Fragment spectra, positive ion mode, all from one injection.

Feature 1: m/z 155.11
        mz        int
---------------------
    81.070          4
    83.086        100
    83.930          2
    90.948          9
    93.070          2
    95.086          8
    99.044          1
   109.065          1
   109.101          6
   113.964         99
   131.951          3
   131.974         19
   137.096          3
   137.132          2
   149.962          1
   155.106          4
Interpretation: No confident match or formula. Retention 303 s.

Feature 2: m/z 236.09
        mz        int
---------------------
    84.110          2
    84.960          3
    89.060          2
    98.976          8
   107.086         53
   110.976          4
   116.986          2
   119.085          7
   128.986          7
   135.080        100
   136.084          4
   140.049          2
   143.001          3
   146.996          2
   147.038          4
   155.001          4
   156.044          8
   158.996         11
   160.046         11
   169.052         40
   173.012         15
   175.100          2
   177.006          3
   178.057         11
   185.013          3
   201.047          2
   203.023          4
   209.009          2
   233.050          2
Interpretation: Low-mass fragments fit 119.085 C9H11+, 107.086 C8H11+. Retention 309 s.

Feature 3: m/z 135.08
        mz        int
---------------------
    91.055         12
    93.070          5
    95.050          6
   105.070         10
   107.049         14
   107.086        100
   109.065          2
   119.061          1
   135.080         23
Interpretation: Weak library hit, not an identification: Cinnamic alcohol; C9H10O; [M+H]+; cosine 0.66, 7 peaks. Low-mass fragments fit 107.086 C8H11+, 107.049 C7H7O+, 105.070 C8H9+, 95.050 C6H7O+, 93.070 C7H9+, 91.055 C7H7+. Retention 309 s.

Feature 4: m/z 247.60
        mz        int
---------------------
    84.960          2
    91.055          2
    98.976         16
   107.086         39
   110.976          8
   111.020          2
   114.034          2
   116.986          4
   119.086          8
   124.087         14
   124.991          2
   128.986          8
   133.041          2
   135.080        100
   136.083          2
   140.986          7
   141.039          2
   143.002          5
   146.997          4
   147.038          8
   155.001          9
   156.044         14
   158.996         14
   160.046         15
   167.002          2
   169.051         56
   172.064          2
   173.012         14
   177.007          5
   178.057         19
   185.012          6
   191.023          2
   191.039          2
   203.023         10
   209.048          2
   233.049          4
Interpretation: Unknown. Retention 309 s.

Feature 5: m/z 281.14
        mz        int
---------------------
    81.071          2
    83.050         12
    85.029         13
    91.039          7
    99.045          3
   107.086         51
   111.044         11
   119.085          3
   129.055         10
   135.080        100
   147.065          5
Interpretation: Low-mass fragments fit 129.055 C6H9O3+, 111.044 C6H7O2+, 107.086 C8H11+, 91.039 C3H7O3+, 85.029 C4H5O2+, 83.050 C5H7O+. Retention 314 s.

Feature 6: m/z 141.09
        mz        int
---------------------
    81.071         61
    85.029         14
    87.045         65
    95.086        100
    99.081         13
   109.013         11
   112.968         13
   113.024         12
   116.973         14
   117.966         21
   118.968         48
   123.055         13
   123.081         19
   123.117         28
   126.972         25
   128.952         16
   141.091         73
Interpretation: Low-mass fragments fit 123.081 C8H11O+, 99.081 C6H11O+, 95.086 C7H11+, 87.045 C4H7O2+, 85.029 C4H5O2+, 81.071 C6H9+. Retention 316 s.

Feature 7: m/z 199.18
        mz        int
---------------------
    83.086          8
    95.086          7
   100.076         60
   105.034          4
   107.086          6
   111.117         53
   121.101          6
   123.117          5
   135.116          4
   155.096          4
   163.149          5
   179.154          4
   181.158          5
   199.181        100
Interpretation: Low-mass fragments fit 123.117 C9H15+, 111.117 C8H15+, 100.076 C5H10NO+, 95.086 C7H11+, 83.086 C6H11+. Retention 318 s.

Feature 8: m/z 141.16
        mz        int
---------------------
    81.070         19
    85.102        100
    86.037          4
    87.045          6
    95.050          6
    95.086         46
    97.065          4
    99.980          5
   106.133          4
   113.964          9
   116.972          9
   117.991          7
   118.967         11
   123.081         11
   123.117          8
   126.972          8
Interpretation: Unknown. Retention 320 s.

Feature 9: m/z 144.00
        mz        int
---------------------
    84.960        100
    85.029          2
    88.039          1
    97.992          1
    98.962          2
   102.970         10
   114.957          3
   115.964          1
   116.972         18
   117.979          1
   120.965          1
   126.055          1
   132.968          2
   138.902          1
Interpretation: Reads as inorganic or metal-containing ion. (p = 0.80). Retention 322 s.

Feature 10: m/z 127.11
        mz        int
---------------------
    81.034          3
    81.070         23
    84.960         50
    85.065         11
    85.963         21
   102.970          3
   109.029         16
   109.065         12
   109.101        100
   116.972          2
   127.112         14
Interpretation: Low-mass fragments fit 81.070 C6H9+. Retention 324 s.

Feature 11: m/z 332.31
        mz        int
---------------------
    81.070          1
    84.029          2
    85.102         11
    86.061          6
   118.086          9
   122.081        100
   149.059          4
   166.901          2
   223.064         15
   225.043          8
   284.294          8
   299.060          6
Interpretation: Low-mass fragments fit 122.081 C4H12NO3+, 118.086 C5H12NO2+, 86.061 C4H8NO+, 85.102 C6H13+. Retention 325 s.

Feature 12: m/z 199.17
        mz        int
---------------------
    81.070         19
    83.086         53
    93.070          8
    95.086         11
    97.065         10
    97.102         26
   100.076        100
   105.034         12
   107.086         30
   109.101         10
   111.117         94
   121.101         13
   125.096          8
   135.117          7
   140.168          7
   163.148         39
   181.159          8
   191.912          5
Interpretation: Low-mass fragments fit 111.117 C8H15+, 109.101 C8H13+, 97.102 C7H13+, 97.065 C6H9O+, 95.086 C7H11+, 83.086 C6H11+, 81.070 C6H9+. Retention 328 s.

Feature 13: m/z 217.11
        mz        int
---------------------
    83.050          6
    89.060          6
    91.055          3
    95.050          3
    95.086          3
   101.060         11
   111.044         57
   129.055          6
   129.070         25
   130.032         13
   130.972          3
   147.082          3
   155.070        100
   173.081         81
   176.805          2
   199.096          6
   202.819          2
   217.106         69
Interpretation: Low-mass fragments fit 83.050 C5H7O+. Retention 331 s.

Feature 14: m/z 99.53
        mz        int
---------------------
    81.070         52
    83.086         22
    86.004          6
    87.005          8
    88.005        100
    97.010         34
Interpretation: Unknown. Retention 333 s.

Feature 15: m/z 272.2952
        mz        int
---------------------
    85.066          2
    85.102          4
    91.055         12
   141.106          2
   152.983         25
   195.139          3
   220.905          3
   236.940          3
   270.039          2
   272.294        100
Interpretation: Low-mass fragments fit 85.102 C6H13+. Retention 336 s.

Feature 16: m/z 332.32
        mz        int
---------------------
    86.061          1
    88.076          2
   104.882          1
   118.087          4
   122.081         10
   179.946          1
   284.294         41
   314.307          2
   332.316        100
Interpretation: Low-mass fragments fit 122.081 C4H12NO3+, 118.087 C5H12NO2+. Retention 337 s.

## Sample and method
Organism: Streptomyces albus
Acquired on: Q Exactive
Preparation in this study: Grown on ISP2 agar for 6 days; extracted with butanol or methanol; analysed on a Q Exactive.
Time: 6 days
Medium: ISP2 agar
Extract: methanol
Strain: ATCC 21838
Study: Streptomyces albus ATCC 21838
